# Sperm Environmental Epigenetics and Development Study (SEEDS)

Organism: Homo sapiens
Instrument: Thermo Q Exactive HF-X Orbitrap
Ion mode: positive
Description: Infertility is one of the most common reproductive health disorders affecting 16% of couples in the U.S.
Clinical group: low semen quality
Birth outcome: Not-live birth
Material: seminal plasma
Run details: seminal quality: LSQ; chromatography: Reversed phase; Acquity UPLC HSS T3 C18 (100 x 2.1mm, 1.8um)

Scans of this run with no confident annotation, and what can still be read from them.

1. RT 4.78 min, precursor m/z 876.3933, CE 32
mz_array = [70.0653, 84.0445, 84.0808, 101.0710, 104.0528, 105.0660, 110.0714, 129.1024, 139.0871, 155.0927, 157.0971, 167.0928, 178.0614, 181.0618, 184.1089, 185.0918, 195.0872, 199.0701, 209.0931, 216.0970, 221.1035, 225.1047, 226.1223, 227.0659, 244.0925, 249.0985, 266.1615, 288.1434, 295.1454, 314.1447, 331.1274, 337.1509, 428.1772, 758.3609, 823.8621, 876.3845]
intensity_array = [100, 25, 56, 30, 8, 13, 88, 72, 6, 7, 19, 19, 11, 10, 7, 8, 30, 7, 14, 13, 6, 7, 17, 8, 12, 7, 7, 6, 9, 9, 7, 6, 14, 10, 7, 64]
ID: Fragments with one fitting formula: 167.0928 C7H11N4O+, 157.0971 C7H13N2O2+, 155.0927 C6H11N4O+, 139.0871 C7H11N2O+, 129.1024 C6H13N2O+, 110.0714 C5H8N3+, 105.0660 C3H9N2O2+, 101.0710 C4H9N2O+, 84.0808 C5H10N+, 84.0445 C4H6NO+, 70.0653 C4H8N+.

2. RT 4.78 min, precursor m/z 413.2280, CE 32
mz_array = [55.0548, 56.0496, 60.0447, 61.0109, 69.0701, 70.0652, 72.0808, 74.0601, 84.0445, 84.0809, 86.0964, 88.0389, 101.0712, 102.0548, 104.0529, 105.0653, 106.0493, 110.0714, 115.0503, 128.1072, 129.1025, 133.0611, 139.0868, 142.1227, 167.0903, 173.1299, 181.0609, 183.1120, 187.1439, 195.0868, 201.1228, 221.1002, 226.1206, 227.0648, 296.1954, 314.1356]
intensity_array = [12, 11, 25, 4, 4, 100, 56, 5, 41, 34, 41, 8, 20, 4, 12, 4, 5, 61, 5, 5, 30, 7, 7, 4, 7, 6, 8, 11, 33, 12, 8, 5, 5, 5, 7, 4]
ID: Fragments with one fitting formula: 139.0868 C7H11N2O+, 129.1025 C6H13N2O+, 115.0503 C4H7N2O2+, 110.0714 C5H8N3+, 101.0712 C4H9N2O+, 88.0389 C3H6NO2+, 86.0964 C5H12N+, 84.0809 C5H10N+, 84.0445 C4H6NO+, 74.0601 C3H8NO+, 72.0808 C4H10N+, 70.0652 C4H8N+, 60.0447 C2H6NO+, 56.0496 C3H6N+, 55.0548 C4H7+. The spectrum may be mixed.

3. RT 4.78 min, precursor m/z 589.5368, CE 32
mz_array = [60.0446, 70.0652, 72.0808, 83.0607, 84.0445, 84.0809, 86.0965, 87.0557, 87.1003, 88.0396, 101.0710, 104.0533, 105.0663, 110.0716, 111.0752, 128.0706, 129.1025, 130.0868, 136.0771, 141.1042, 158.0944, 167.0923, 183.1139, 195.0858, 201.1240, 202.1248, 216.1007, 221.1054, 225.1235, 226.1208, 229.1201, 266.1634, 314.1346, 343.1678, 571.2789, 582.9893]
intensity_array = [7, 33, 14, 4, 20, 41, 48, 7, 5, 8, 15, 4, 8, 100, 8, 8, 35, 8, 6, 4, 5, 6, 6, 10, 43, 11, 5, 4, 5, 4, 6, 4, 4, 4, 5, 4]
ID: Fragments with one fitting formula: 130.0868 C6H12NO2+, 129.1025 C6H13N2O+, 128.0706 C6H10NO2+, 110.0716 C5H8N3+, 105.0663 C3H9N2O2+, 101.0710 C4H9N2O+, 88.0396 C3H6NO2+, 87.0557 C3H7N2O+, 86.0965 C5H12N+, 84.0809 C5H10N+, 84.0445 C4H6NO+, 72.0808 C4H10N+, 70.0652 C4H8N+, 60.0446 C2H6NO+.

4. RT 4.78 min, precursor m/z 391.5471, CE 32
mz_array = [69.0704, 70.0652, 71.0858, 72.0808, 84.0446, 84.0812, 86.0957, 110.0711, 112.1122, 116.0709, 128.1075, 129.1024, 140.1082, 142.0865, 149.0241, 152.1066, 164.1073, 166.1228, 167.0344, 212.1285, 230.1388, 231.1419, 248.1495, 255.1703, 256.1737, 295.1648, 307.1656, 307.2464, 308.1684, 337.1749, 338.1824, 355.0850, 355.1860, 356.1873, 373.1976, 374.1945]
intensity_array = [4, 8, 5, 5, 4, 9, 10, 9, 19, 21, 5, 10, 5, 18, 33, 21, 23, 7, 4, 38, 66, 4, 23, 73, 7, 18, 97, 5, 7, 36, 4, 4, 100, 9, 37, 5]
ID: Fragments with one fitting formula: 166.1228 C10H16NO+, 164.1073 C10H14NO+, 142.0865 C7H12NO2+, 129.1024 C6H13N2O+, 116.0709 C5H10NO2+, 112.1122 C7H14N+, 110.0711 C5H8N3+, 84.0812 C5H10N+, 72.0808 C4H10N+, 70.0652 C4H8N+. The spectrum may be mixed.

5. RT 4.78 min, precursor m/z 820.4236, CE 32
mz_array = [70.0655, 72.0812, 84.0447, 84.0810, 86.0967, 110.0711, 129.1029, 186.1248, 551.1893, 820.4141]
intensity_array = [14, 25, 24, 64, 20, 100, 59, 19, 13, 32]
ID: Fragments with one fitting formula: 129.1029 C6H13N2O+, 110.0711 C5H8N3+, 86.0967 C5H12N+, 84.0810 C5H10N+, 84.0447 C4H6NO+, 72.0812 C4H10N+, 70.0655 C4H8N+.

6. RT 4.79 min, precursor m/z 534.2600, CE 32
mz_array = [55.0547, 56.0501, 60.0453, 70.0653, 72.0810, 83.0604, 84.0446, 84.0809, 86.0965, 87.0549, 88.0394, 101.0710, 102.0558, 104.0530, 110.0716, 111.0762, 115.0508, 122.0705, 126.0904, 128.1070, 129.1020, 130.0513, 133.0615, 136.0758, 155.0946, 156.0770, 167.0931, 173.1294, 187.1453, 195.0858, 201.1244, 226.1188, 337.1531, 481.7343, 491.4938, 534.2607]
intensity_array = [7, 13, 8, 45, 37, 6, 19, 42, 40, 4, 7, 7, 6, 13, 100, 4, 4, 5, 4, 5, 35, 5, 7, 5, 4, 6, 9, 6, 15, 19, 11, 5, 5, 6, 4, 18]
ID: Fragments with one fitting formula: 167.0931 C7H11N4O+, 156.0770 C6H10N3O2+, 129.1020 C6H13N2O+, 128.1070 C7H14NO+, 110.0716 C5H8N3+, 101.0710 C4H9N2O+, 88.0394 C3H6NO2+, 86.0965 C5H12N+, 84.0809 C5H10N+, 84.0446 C4H6NO+, 83.0604 C4H7N2+, 72.0810 C4H10N+, 70.0653 C4H8N+, 56.0501 C3H6N+, 55.0547 C4H7+. The spectrum may be mixed.

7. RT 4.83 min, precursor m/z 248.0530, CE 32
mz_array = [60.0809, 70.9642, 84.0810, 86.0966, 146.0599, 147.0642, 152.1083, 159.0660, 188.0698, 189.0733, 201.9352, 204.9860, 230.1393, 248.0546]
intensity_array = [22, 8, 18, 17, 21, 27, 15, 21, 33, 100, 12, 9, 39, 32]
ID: Fragments with one fitting formula: 60.0809 C3H10N+. The spectrum may be mixed.

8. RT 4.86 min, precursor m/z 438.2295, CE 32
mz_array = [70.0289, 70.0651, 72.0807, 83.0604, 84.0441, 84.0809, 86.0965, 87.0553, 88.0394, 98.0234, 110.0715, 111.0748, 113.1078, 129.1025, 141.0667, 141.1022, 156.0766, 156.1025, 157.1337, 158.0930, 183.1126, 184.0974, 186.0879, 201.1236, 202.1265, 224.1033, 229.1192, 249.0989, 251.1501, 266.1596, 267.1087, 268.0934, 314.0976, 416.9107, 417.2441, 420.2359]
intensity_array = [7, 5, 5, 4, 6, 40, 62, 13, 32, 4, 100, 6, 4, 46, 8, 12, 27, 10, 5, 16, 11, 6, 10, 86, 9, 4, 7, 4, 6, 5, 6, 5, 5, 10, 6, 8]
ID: Fragments with one fitting formula: 156.1025 C8H14NO2+, 156.0766 C6H10N3O2+, 141.1022 C7H13N2O+, 129.1025 C6H13N2O+, 110.0715 C5H8N3+, 88.0394 C3H6NO2+, 87.0553 C3H7N2O+, 86.0965 C5H12N+, 84.0809 C5H10N+, 84.0441 C4H6NO+, 72.0807 C4H10N+, 70.0651 C4H8N+, 70.0289 C3H4NO+. The spectrum may be mixed.

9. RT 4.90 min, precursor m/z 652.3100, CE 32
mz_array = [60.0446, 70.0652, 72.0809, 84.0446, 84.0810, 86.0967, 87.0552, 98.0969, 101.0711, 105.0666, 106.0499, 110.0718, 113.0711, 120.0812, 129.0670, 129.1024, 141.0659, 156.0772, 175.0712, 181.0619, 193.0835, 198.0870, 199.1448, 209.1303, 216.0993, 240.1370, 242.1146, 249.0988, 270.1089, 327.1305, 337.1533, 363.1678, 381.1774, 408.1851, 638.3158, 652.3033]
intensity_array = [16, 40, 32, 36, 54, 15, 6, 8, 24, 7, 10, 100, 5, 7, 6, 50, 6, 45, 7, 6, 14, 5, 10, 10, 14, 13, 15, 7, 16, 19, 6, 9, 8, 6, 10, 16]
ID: Fragments with one fitting formula: 156.0772 C6H10N3O2+, 141.0659 C6H9N2O2+, 129.1024 C6H13N2O+, 120.0812 C8H10N+, 113.0711 C5H9N2O+, 106.0499 C3H8NO3+, 101.0711 C4H9N2O+, 98.0969 C6H12N+, 87.0552 C3H7N2O+, 86.0967 C5H12N+, 84.0810 C5H10N+, 84.0446 C4H6NO+, 72.0809 C4H10N+, 70.0652 C4H8N+, 60.0446 C2H6NO+. The spectrum may be mixed.

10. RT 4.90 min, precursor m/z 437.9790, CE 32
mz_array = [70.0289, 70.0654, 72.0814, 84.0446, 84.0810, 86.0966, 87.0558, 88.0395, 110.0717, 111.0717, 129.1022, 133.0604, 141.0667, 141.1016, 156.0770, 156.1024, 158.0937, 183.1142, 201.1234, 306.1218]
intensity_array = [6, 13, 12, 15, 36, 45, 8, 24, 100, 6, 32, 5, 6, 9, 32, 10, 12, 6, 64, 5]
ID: Fragments with one fitting formula: 156.1024 C8H14NO2+, 156.0770 C6H10N3O2+, 129.1022 C6H13N2O+, 110.0717 C5H8N3+, 88.0395 C3H6NO2+, 87.0558 C3H7N2O+, 86.0966 C5H12N+, 84.0810 C5H10N+, 84.0446 C4H6NO+, 72.0814 C4H10N+, 70.0654 C4H8N+, 70.0289 C3H4NO+.

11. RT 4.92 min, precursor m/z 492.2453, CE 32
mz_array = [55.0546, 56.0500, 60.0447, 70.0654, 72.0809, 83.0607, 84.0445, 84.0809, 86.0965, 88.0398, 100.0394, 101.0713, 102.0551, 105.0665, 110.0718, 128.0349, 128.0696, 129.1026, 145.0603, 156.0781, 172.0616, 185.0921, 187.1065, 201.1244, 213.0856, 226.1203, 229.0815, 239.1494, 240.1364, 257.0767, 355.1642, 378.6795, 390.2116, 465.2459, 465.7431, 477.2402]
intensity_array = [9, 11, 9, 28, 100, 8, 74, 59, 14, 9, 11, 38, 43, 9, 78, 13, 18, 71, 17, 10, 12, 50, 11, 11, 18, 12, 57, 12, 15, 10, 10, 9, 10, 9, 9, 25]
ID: Fragments with one fitting formula: 172.0616 C8H6N5+, 145.0603 C5H9N2O3+, 129.1026 C6H13N2O+, 128.0349 C5H6NO3+, 110.0718 C5H8N3+, 105.0665 C3H9N2O2+, 102.0551 C4H8NO2+, 101.0713 C4H9N2O+, 100.0394 C4H6NO2+, 88.0398 C3H6NO2+, 86.0965 C5H12N+, 84.0809 C5H10N+, 84.0445 C4H6NO+, 83.0607 C4H7N2+, 72.0809 C4H10N+, 70.0654 C4H8N+, 60.0447 C2H6NO+, 56.0500 C3H6N+, 55.0546 C4H7+. The spectrum may be mixed.

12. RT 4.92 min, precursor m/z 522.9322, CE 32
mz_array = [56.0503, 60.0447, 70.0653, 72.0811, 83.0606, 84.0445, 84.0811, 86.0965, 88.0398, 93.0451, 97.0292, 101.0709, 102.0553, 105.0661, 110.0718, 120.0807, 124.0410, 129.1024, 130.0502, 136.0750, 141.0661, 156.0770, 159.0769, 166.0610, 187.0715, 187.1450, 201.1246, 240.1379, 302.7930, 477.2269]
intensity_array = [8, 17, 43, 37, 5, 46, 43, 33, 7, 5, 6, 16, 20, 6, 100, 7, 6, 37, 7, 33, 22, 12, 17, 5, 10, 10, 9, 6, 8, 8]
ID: Fragments with one fitting formula: 159.0769 C6H11N2O3+, 156.0770 C6H10N3O2+, 141.0661 C6H9N2O2+, 130.0502 C5H8NO3+, 129.1024 C6H13N2O+, 120.0807 C8H10N+, 110.0718 C5H8N3+, 105.0661 C3H9N2O2+, 102.0553 C4H8NO2+, 101.0709 C4H9N2O+, 88.0398 C3H6NO2+, 86.0965 C5H12N+, 84.0811 C5H10N+, 84.0445 C4H6NO+, 72.0811 C4H10N+, 70.0653 C4H8N+, 60.0447 C2H6NO+. The spectrum may be mixed.

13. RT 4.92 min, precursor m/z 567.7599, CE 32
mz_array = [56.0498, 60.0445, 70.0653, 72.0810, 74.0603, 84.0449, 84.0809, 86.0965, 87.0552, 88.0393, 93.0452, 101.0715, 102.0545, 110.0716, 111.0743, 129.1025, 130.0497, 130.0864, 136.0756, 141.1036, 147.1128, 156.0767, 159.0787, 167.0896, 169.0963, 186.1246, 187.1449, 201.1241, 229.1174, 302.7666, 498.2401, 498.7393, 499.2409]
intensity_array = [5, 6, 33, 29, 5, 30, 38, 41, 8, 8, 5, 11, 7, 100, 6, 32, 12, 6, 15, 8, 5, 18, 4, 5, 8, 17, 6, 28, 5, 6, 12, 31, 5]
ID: Fragments with one fitting formula: 156.0767 C6H10N3O2+, 136.0756 C8H10NO+, 130.0864 C6H12NO2+, 130.0497 C5H8NO3+, 129.1025 C6H13N2O+, 110.0716 C5H8N3+, 102.0545 C4H8NO2+, 101.0715 C4H9N2O+, 88.0393 C3H6NO2+, 87.0552 C3H7N2O+, 86.0965 C5H12N+, 84.0809 C5H10N+, 84.0449 C4H6NO+, 72.0810 C4H10N+, 70.0653 C4H8N+, 60.0445 C2H6NO+, 56.0498 C3H6N+. The spectrum may be mixed.

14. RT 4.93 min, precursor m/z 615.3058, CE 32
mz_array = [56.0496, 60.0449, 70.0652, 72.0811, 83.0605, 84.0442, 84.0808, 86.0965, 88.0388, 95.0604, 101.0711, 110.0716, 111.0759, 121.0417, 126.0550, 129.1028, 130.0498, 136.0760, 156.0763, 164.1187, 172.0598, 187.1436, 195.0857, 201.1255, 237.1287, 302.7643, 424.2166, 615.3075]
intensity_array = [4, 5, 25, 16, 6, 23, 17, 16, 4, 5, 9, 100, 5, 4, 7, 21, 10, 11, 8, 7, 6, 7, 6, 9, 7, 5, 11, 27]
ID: Fragments with one fitting formula: 164.1187 C9H14N3+, 136.0760 C8H10NO+, 130.0498 C5H8NO3+, 129.1028 C6H13N2O+, 126.0550 C6H8NO2+, 110.0716 C5H8N3+, 101.0711 C4H9N2O+, 95.0604 C5H7N2+, 86.0965 C5H12N+, 84.0808 C5H10N+, 84.0442 C4H6NO+, 83.0605 C4H7N2+, 72.0811 C4H10N+, 70.0652 C4H8N+, 60.0449 C2H6NO+.

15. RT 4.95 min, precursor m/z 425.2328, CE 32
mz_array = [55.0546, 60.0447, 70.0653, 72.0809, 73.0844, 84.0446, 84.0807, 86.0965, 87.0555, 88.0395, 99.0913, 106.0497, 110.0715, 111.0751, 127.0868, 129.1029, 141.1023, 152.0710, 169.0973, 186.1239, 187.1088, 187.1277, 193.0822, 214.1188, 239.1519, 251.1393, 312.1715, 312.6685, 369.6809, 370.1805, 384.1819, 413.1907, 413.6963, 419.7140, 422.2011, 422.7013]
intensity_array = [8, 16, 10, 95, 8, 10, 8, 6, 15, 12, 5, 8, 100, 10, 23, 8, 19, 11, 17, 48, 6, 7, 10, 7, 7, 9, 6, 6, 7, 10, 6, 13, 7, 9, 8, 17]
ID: Ion formula probably C26H33O5+. The call may need more than this one scan. Some main peaks are unassigned, so the spectrum may be mixed. The spectrum may be mixed.

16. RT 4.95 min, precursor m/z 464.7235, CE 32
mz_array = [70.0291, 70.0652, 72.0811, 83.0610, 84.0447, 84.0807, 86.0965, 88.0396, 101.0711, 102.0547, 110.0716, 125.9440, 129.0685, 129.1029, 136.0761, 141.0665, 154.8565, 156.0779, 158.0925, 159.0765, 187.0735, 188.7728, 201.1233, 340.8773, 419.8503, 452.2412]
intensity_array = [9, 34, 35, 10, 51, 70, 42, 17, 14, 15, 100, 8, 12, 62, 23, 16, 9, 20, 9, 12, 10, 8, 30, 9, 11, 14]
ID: Fragments with one fitting formula: 159.0765 C6H11N2O3+, 158.0925 C6H12N3O2+, 141.0665 C6H9N2O2+, 136.0761 C8H10NO+, 129.1029 C6H13N2O+, 110.0716 C5H8N3+, 102.0547 C4H8NO2+, 101.0711 C4H9N2O+, 88.0396 C3H6NO2+, 86.0965 C5H12N+, 84.0807 C5H10N+, 84.0447 C4H6NO+, 83.0610 C4H7N2+, 72.0811 C4H10N+, 70.0652 C4H8N+, 70.0291 C3H4NO+.
